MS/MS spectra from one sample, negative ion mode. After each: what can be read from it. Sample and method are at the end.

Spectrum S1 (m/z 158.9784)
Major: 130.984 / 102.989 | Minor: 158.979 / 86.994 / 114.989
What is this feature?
Likely magnesium adduct ion: MgC3H3O6-.

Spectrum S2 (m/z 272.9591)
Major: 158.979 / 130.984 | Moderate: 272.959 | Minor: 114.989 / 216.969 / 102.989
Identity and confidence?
Likely inorganic or metal-containing ion.

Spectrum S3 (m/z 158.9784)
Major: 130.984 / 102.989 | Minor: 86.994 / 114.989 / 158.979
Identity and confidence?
Likely magnesium adduct ion: MgC3H3O6-.

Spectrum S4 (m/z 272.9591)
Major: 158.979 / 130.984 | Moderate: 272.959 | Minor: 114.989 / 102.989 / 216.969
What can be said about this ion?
Likely inorganic or metal-containing ion.

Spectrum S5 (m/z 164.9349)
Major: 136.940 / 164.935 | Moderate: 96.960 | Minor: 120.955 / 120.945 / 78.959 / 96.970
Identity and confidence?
Likely inorganic or metal-containing ion.

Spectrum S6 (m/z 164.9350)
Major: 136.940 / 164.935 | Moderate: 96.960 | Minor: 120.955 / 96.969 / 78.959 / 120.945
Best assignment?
Likely inorganic or metal-containing ion.

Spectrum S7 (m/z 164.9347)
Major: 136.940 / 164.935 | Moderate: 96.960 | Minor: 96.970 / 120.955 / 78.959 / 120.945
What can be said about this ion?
Likely inorganic or metal-containing ion.

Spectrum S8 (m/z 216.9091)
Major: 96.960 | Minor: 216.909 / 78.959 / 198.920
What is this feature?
Likely inorganic or metal-containing ion. This scan alone may not settle the call.

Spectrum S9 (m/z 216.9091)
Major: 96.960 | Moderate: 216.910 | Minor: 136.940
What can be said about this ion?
Likely inorganic or metal-containing ion. This scan alone may not settle the call.

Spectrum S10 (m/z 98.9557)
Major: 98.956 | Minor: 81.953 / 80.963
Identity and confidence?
Likely inorganic or metal-containing ion.

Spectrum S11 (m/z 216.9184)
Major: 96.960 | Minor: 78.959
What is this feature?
Likely inorganic or metal-containing ion.

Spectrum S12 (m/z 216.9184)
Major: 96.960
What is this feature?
Likely inorganic or metal-containing ion. This scan alone may not settle the call.

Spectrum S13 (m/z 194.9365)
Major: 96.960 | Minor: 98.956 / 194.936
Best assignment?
Likely inorganic or metal-containing ion. This scan alone may not settle the call.

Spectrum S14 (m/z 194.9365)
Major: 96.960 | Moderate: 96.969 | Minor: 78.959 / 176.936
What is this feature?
Likely inorganic or metal-containing ion.

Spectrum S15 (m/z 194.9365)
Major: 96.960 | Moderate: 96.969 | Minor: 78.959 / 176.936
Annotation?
Likely inorganic or metal-containing ion.
